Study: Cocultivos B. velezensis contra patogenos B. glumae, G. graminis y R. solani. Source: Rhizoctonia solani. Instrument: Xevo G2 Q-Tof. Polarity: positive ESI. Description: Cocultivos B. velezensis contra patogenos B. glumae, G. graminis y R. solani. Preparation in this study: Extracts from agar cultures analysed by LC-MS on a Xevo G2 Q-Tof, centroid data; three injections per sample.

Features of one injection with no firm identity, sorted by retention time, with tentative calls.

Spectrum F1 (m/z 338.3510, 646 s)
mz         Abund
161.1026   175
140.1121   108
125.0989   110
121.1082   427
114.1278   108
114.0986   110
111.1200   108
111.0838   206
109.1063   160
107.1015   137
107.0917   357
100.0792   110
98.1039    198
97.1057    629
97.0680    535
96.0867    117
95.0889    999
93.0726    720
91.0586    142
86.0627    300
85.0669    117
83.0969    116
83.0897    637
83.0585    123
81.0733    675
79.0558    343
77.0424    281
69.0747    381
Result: By mass alone: 114.1278 C7H16N+.

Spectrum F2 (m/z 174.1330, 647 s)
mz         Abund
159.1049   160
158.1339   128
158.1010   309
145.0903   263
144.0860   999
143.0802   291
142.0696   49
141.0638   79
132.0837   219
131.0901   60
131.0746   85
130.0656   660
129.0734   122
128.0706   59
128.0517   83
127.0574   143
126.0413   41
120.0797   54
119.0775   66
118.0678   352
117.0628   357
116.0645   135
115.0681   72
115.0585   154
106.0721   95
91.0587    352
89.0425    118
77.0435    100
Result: Neutral losses: C3H9N to 115.0585.

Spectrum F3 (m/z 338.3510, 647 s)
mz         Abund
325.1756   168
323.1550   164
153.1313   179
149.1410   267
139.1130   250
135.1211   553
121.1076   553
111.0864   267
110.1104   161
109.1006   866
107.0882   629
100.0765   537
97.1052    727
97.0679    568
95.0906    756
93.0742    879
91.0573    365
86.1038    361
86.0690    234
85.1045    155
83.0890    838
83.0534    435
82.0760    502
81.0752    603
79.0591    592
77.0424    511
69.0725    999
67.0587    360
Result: By mass alone: 100.0765 C5H10NO+.

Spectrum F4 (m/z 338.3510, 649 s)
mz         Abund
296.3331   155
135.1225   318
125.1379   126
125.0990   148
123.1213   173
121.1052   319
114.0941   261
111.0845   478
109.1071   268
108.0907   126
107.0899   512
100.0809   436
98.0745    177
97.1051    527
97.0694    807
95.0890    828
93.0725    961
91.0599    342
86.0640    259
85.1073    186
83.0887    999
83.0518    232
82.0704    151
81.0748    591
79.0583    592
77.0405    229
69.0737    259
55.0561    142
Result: Unassigned.

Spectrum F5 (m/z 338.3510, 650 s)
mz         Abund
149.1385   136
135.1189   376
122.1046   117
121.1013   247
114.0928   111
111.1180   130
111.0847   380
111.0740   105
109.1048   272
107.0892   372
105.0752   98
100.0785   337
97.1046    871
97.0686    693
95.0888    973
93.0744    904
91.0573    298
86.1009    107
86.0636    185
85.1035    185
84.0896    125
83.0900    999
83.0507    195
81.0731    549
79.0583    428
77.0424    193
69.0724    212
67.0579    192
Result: By mass alone: 121.1013 C9H13+, 114.0928 C6H12NO+, 111.1180 C8H15+.

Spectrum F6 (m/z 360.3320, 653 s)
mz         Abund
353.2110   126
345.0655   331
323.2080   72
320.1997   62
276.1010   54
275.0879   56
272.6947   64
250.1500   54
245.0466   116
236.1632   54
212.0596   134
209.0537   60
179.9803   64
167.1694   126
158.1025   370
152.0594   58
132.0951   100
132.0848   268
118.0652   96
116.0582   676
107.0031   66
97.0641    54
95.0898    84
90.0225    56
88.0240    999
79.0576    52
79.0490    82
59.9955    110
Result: By mass alone: 118.0652 C8H8N+.

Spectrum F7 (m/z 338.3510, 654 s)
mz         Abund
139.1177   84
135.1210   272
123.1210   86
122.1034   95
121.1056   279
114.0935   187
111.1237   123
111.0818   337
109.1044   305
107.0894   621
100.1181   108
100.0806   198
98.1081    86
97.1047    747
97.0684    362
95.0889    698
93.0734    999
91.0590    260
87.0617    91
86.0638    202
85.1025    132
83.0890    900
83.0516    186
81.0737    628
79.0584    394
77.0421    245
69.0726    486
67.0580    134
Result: By mass alone: 111.0818 C7H11O+, 85.1025 C6H13+.

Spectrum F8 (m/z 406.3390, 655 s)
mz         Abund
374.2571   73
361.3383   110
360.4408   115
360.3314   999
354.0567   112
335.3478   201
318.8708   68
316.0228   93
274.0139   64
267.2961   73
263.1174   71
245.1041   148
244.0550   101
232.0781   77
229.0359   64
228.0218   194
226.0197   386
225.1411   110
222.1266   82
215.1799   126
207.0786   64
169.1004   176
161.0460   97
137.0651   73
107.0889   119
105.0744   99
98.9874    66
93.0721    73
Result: Unknown.

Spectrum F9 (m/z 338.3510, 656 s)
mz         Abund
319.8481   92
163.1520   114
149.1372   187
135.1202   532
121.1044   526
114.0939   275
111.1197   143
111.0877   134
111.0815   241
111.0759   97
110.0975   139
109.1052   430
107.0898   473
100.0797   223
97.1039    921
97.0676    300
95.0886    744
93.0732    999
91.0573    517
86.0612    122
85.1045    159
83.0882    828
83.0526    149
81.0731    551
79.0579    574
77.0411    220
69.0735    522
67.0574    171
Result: By mass alone: 111.0815 C7H11O+, 110.0975 C7H12N+, 86.0612 C4H8NO+.

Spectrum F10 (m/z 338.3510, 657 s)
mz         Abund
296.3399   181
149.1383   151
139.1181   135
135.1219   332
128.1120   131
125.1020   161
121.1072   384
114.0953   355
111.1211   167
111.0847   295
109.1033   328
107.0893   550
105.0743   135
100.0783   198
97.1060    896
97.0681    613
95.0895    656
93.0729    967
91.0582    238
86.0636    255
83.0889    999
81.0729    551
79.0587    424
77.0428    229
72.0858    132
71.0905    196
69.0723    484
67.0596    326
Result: Neutral losses: C2H2O to 296.3399.

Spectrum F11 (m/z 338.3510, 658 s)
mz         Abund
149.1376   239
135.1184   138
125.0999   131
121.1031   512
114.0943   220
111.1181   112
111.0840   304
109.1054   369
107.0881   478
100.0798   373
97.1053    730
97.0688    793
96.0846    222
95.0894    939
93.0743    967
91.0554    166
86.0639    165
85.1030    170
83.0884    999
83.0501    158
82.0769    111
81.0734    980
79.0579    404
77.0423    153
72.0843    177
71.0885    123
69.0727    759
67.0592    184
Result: By mass alone: 135.1184 C10H15+, 111.1181 C8H15+, 91.0554 C7H7+, 83.0501 C5H7O+. Possible markers: 91.0554 (benzyl or tropylium).

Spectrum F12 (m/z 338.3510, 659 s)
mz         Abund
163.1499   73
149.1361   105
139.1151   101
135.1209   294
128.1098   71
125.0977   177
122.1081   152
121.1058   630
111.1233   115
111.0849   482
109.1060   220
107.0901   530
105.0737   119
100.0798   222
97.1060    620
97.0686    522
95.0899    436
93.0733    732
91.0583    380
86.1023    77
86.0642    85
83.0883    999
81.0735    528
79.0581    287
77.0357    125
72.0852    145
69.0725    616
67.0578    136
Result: By mass alone: 125.0977 C8H13O+.

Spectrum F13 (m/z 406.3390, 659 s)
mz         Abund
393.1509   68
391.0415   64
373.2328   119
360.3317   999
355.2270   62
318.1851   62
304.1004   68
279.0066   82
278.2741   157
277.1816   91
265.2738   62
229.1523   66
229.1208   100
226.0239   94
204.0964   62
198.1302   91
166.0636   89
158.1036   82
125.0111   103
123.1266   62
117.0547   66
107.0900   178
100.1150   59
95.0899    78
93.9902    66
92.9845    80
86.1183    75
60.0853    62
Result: Neutral losses: CH2O2 to 360.3317. By mass alone: 117.0547 C5H9O3+.

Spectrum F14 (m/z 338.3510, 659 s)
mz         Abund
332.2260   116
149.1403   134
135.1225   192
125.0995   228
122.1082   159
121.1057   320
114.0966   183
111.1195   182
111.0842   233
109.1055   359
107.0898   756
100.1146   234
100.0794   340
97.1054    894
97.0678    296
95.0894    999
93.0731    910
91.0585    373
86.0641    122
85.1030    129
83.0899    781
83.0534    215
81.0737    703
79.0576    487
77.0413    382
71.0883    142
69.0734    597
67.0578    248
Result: Unassigned.

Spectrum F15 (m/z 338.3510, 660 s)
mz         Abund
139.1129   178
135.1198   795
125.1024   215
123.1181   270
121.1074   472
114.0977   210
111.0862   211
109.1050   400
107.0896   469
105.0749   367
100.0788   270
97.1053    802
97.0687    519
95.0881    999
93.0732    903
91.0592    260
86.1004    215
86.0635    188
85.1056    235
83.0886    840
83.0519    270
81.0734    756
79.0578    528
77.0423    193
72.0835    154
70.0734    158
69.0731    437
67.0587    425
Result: By mass alone: 123.1181 C9H15+.

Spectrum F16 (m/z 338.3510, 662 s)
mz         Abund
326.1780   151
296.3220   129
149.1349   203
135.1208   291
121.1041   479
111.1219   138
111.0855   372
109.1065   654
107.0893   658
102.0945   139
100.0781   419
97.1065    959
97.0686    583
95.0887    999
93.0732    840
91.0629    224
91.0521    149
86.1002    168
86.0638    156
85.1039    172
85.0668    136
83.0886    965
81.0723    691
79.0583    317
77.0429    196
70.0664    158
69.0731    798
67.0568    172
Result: Not annotated.

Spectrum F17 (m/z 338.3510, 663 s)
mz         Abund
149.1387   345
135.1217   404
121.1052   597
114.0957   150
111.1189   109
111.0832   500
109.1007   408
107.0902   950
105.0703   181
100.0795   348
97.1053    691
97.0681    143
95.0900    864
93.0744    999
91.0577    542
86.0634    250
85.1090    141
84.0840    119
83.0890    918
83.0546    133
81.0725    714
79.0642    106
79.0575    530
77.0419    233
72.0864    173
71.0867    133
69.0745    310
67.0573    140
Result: By mass alone: 105.0703 C8H9+, 71.0867 C5H11+.

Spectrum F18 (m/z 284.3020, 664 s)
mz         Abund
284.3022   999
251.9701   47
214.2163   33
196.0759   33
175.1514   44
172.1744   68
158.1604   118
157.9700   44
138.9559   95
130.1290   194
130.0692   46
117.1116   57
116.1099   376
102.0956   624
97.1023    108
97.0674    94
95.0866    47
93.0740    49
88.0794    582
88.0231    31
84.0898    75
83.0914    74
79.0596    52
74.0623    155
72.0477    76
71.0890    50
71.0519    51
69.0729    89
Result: No confident match or formula.

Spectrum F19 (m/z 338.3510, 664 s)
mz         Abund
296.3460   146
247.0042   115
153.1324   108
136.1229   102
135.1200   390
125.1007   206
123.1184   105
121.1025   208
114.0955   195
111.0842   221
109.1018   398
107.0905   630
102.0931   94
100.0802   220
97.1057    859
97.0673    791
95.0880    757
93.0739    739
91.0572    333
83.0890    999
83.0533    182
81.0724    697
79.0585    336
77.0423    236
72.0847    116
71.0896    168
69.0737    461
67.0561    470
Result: By mass alone: 123.1184 C9H15+, 121.1025 C9H13+, 109.1018 C8H13+.
